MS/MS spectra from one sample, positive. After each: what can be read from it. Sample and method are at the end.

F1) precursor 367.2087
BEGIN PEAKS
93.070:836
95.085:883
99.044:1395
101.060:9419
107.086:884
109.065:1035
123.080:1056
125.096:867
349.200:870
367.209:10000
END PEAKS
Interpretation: Ion formula probably C18H32NaO6+. This scan alone may not settle the call. Confidence 0.65. tR 2.9 min.
Peak assignments: 93.070 C7H9+; 95.085 C7H11+; 99.044 C5H7O2+; 101.060 C5H9O2+; 107.086 C8H11+; 109.065 C7H9O+; 125.096 C8H13O+; 349.200 C18H30NaO5+ (loss of H2O); 367.209 C18H32NaO6+ precursor

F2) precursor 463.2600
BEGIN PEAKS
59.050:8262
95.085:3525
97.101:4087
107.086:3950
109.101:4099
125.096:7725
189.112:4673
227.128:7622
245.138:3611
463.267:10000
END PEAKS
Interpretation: Fragments with one fitting formula: 109.101 C8H13+, 107.086 C8H11+, 97.101 C7H13+, 95.085 C7H11+, 59.050 C3H7O+. Ranked ion formulas (unconfirmed): C26H40O5P+ 0.14; C28H35N2O4+ 0.09. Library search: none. tR 2.9 min.

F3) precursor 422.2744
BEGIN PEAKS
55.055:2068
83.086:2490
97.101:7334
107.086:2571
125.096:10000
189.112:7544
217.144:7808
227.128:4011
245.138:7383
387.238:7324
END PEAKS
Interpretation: Ion formula probably C20H40NO8+. tR 3.0 min.
Peak assignments: 55.055 C4H7+; 83.086 C6H11+; 97.101 C7H13+; 107.086 C8H11+; 125.096 C8H13O+; 189.112 C9H17O4+; 217.144 C11H21O4+; 227.128 C12H19O4+; 245.138 C12H21O5+; 387.238 C20H35O7+ (loss of H2O + NH3)

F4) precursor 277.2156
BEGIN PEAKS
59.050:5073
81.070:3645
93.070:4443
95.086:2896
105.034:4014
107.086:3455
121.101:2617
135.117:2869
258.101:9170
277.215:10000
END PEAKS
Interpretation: The ion is C18H29O2+. Confidence 0.98. tR 3.0 min.
Peak assignments: 81.070 C6H9+; 93.070 C7H9+; 95.086 C7H11+; 105.034 C7H5O+; 107.086 C8H11+; 121.101 C9H13+; 135.117 C10H15+; 277.215 C18H29O2+ precursor

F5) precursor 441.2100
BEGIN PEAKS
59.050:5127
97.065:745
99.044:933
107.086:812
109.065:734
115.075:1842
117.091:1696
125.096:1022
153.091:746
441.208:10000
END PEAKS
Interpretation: Ion formula probably C20H34NaO9+. tR 3.0 min.
Peak assignments: 59.050 C3H7O+; 97.065 C6H9O+; 99.044 C5H7O2+; 107.086 C8H11+; 109.065 C7H9O+; 115.075 C6H11O2+; 117.091 C6H13O2+; 125.096 C8H13O+; 153.091 C9H13O2+; 441.208 C20H34NaO9+ precursor

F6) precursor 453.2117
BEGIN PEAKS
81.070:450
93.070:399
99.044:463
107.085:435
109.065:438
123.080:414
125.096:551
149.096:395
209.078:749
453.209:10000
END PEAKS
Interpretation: C21H34NaO9+; most likely C21H34O9 as [M+Na]+. No structure assigned. This scan alone may not settle the call. Confidence 0.83. tR 3.0 min.
Peak assignments: 81.070 C6H9+; 93.070 C7H9+; 99.044 C5H7O2+; 107.085 C8H11+; 109.065 C7H9O+; 125.096 C8H13O+; 149.096 C10H13O+; 209.078 C9H14NaO4+; 453.209 C21H34NaO9+ precursor

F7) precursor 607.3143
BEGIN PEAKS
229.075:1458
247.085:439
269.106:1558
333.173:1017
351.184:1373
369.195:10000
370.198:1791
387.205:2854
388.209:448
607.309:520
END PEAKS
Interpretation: Ranked ion formulas (unconfirmed): C29H53O9P2+ 0.10. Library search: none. tR 3.0 min.

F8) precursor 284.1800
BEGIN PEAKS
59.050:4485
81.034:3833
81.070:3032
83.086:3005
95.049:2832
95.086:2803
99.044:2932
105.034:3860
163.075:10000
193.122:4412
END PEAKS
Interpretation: Fragments with one fitting formula: 95.086 C7H11+, 83.086 C6H11+, 81.070 C6H9+, 81.034 C5H5O+, 59.050 C3H7O+. No confident formula. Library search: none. tR 3.0 min.

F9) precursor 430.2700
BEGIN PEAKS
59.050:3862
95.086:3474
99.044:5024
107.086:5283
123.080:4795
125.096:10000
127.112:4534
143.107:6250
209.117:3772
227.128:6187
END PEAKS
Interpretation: Fragments with one fitting formula: 107.086 C8H11+, 95.086 C7H11+, 59.050 C3H7O+. Ranked ion formulas (unconfirmed): C24H36N3O4+ 0.30. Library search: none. tR 3.0 min.

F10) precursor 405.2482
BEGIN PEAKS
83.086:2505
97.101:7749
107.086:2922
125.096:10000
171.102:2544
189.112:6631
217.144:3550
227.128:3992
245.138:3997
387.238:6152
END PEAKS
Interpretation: Ion formula probably C20H37O8+. tR 3.0 min.
Peak assignments: 83.086 C6H11+; 97.101 C7H13+; 107.086 C8H11+; 125.096 C8H13O+; 171.102 C9H15O3+; 189.112 C9H17O4+; 217.144 C11H21O4+; 227.128 C12H19O4+; 245.138 C12H21O5+; 387.238 C20H35O7+ (loss of H2O)

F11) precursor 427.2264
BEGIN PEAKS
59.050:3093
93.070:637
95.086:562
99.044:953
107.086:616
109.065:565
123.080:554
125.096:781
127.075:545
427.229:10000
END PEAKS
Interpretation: Fragments with one fitting formula: 107.086 C8H11+, 95.086 C7H11+, 93.070 C7H9+, 59.050 C3H7O+. Ranked ion formulas (unconfirmed): C29H31O3+ 0.49; C21H35N2O5S+ 0.18. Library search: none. tR 3.0 min.

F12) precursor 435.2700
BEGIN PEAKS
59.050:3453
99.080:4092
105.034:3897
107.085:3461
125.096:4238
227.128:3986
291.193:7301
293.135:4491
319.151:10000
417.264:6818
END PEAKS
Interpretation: Fragments with one fitting formula: 107.085 C8H11+, 59.050 C3H7O+. No confident formula. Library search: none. tR 3.0 min.

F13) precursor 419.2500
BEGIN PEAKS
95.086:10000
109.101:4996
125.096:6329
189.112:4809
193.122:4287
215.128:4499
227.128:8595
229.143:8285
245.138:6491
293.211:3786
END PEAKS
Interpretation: Fragments with one fitting formula: 109.101 C8H13+, 95.086 C7H11+. Ranked ion formulas (unconfirmed): C18H35N4O7+ 0.10. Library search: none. tR 3.0 min.

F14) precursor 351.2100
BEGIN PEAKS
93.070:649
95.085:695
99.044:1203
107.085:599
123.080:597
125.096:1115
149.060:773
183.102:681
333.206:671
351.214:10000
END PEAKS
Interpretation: Fragments with one fitting formula: 107.085 C8H11+, 95.085 C7H11+, 93.070 C7H9+. Ranked ion formulas (unconfirmed): C19H31N2O2S+ 0.09. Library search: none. tR 3.0 min.

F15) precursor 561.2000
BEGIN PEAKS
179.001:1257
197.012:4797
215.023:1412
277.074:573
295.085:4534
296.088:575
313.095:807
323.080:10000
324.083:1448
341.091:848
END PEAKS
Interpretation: Ranked ion formulas (unconfirmed): C25H37O12S+ 0.10. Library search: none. tR 3.0 min.

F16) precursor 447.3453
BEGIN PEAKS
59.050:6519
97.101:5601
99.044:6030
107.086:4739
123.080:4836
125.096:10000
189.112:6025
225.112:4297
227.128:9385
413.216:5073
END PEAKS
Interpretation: Fragments with one fitting formula: 107.086 C8H11+, 97.101 C7H13+, 59.050 C3H7O+. Ranked ion formulas (unconfirmed): C28H47O4+ 0.27. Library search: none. tR 3.0 min.

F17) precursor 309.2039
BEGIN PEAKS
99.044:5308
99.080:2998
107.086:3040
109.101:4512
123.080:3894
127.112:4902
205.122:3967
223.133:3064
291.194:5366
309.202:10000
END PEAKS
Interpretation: Neutral losses: H2O to 291.194. Fragments with one fitting formula: 109.101 C8H13+, 107.086 C8H11+. Ranked ion formulas (unconfirmed): C16H30NaO4+ 0.25. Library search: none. tR 3.0 min.

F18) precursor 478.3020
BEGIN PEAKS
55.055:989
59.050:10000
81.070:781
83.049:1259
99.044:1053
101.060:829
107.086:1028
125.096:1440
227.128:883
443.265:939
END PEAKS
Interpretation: C23H44NO9+; most likely C23H40O9 as [M+NH4]+. No structure assigned. Confidence 0.87. tR 3.1 min.
Peak assignments: 55.055 C4H7+; 59.050 C3H7O+; 81.070 C6H9+; 83.049 C5H7O+; 99.044 C5H7O2+; 101.060 C5H9O2+; 107.086 C8H11+; 125.096 C8H13O+; 227.128 C12H19O4+; 443.265 C23H39O8+ (loss of H2O + NH3)

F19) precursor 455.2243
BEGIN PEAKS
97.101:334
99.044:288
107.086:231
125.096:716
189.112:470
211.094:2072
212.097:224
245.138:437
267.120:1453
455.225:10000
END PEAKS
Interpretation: Ion formula probably C21H36NaO9+. tR 3.1 min.
Peak assignments: 97.101 C7H13+; 99.044 C5H7O2+; 107.086 C8H11+; 125.096 C8H13O+; 189.112 C9H17O4+; 211.094 C9H16NaO4+; 245.138 C12H21O5+; 267.120 C12H20NaO5+; 455.225 C21H36NaO9+ precursor

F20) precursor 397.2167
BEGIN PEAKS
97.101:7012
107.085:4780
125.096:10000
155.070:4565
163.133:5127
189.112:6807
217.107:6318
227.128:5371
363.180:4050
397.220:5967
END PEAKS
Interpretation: Fragments with one fitting formula: 163.133 C8H19O3+, 107.085 C8H11+, 97.101 C7H13+. Ranked ion formulas (unconfirmed): C18H38O5PS+ 0.45. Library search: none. tR 3.1 min.

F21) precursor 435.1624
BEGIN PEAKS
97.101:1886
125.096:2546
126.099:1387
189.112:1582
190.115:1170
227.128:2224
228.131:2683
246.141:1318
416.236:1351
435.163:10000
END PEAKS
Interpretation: C20H28NaO9+; most likely C20H28O9 as [M+Na]+. No structure assigned. Another ion of the same compound would help confirm this. Confidence 0.77. tR 3.1 min.
Peak assignments: 97.101 C7H13+; 125.096 C8H13O+; 189.112 C9H17O4+; 227.128 C12H19O4+; 246.141 C19H18+•; 435.163 C20H28NaO9+ precursor

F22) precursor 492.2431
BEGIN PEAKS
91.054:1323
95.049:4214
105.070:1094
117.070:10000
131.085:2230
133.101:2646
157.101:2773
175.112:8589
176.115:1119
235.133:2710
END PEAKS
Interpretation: C22H38NO11+; most likely C22H34O11 as [M+NH4]+. No structure assigned. Confidence 0.88. tR 3.1 min.
Peak assignments: 91.054 C7H7+; 95.049 C6H7O+; 105.070 C8H9+; 117.070 C9H9+; 131.085 C10H11+; 133.101 C10H13+; 157.101 C12H13+; 175.112 C12H15O+; 235.133 C14H19O3+

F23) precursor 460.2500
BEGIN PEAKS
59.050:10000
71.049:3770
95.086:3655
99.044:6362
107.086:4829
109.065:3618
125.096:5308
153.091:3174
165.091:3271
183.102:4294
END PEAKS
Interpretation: Fragments with one fitting formula: 107.086 C8H11+, 95.086 C7H11+, 71.049 C4H7O+, 59.050 C3H7O+. Ranked ion formulas (unconfirmed): C29H34NO4+ 0.17. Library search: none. tR 3.1 min.

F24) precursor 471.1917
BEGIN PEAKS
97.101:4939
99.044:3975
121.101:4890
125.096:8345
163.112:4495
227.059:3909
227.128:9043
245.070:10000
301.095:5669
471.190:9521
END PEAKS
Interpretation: Fragments with one fitting formula: 121.101 C9H13+, 97.101 C7H13+. Ranked ion formulas (unconfirmed): C28H27N2O5+ 0.14. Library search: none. tR 3.1 min.

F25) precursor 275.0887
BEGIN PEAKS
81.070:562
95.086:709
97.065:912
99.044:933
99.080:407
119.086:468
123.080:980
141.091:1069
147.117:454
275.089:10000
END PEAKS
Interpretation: C13H16NaO5+; most likely C13H16O5 as [M+Na]+. No structure assigned. Confidence 0.81. tR 3.1 min.
Peak assignments: 81.070 C6H9+; 95.086 C7H11+; 97.065 C6H9O+; 99.044 C5H7O2+; 99.080 C6H11O+; 119.086 C9H11+; 141.091 C8H13O2+; 147.117 C11H15+; 275.089 C13H16NaO5+ precursor

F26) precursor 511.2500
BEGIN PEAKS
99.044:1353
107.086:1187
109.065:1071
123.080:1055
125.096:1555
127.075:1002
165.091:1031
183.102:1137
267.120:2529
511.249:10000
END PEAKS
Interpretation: Ion formula probably C24H40NaO10+. Confidence 0.78. tR 3.1 min.
Peak assignments: 99.044 C5H7O2+; 107.086 C8H11+; 109.065 C7H9O+; 125.096 C8H13O+; 127.075 C7H11O2+; 165.091 C10H13O2+; 183.102 C10H15O3+; 267.120 C12H20NaO5+; 511.249 C24H40NaO10+ precursor

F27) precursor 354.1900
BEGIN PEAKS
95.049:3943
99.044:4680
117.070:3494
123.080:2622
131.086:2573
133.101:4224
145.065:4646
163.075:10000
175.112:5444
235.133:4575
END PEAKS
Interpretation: The ion is C18H28NO6+. This scan alone may not settle the call. Confidence 0.91. tR 3.1 min.
Peak assignments: 95.049 C6H7O+; 99.044 C5H7O2+; 117.070 C9H9+; 131.086 C10H11+; 133.101 C10H13+; 145.065 C10H9O+; 163.075 C10H11O2+; 175.112 C12H15O+; 235.133 C14H19O3+

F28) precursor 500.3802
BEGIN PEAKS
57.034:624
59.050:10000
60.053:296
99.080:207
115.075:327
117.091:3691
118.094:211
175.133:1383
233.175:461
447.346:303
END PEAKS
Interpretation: Likely PPG (8), CC(O)COC(C)COC(C)COC(C)COC(C)COC(C)COC(C)COC(C)CO (C24H50O9, [M+NH4]+). Class: Organooxygen compounds. Confidence 0.71. tR 3.1 min.
Chance of each structure for C24H50O9 [M+NH4]+: 71% PPG (8), CC(O)COC(C)COC(C)COC(C)COC(C)COC(C)COC(C)COC(C)CO; 6% CC(O)COC(C)COC(C)COC(C)COCC(C)OCC(C)OCC(C)OCC(C)O; 23% other
Peak assignments: 57.034 C3H5O+; 59.050 C3H7O+; 117.091 C6H13O2+; 175.133 C9H19O3+; 233.175 C12H25O4+

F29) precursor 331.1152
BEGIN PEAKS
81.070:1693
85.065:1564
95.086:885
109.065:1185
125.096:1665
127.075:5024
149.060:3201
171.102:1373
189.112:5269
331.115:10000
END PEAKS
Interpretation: C16H20NaO6+; most likely C16H20O6 as [M+Na]+. No structure assigned. Class: Benzene and substituted derivatives. Another ion of the same compound would help confirm this. Confidence 0.86. tR 3.1 min.
Peak assignments: 81.070 C6H9+; 85.065 C5H9O+; 95.086 C7H11+; 109.065 C7H9O+; 125.096 C8H13O+; 127.075 C7H11O2+; 149.060 C9H9O2+; 171.102 C9H15O3+; 189.112 C9H17O4+; 331.115 C16H20NaO6+ precursor

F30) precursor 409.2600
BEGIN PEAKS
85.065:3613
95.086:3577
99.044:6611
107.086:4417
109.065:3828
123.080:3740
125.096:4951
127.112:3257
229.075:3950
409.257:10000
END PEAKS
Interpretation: Ranked ion formulas (unconfirmed): C23H37O6+ 0.58; C24H33N4O2+ 0.34. Assuming C23H37O6+: fragment formulas: 127.112 C8H15O+, 125.096 C8H13O+, 109.065 C7H9O+, 107.086 C8H11+, 99.044 C5H7O2+, 95.086 C7H11+, 85.065 C5H9O+. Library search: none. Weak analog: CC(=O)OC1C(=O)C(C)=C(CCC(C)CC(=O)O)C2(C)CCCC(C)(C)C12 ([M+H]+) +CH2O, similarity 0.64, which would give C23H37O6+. tR 3.1 min.

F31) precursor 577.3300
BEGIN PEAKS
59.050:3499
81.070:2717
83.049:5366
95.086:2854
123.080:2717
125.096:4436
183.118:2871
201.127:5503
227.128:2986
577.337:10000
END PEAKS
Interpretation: Fragments with one fitting formula: 95.086 C7H11+, 83.049 C5H7O+, 81.070 C6H9+, 59.050 C3H7O+. Ranked ion formulas (unconfirmed): C39H45O4+ 0.34. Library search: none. tR 3.1 min.

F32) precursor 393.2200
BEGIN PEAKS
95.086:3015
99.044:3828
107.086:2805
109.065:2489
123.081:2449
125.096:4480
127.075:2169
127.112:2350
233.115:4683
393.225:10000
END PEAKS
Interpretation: Fragments with one fitting formula: 107.086 C8H11+, 95.086 C7H11+. No confident formula. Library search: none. tR 3.1 min.

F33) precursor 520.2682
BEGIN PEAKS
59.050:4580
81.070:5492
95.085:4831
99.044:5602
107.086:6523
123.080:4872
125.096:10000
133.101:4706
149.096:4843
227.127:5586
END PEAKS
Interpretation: Fragments with one fitting formula: 133.101 C10H13+, 107.086 C8H11+, 95.085 C7H11+, 81.070 C6H9+, 59.050 C3H7O+. Ranked ion formulas (unconfirmed): C31H38NO6+ 0.39; C24H43NO9P+ 0.28. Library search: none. tR 3.1 min.

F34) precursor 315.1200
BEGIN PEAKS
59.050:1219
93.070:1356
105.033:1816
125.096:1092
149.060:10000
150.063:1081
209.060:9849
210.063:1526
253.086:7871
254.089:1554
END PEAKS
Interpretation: Fragments with one fitting formula: 93.070 C7H9+, 59.050 C3H7O+. No confident formula. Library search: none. tR 3.1 min.

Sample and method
Organism: Homo sapiens
Instrument: Q Exactive
Study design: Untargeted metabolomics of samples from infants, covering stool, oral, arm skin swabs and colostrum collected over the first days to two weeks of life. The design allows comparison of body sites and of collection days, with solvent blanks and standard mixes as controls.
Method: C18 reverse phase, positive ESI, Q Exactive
Material: arm skin swab
Extract: ethanol-water (9:1)
Time: day 12
Tags: SEED, untargeted metabolomics, fecal
Accession: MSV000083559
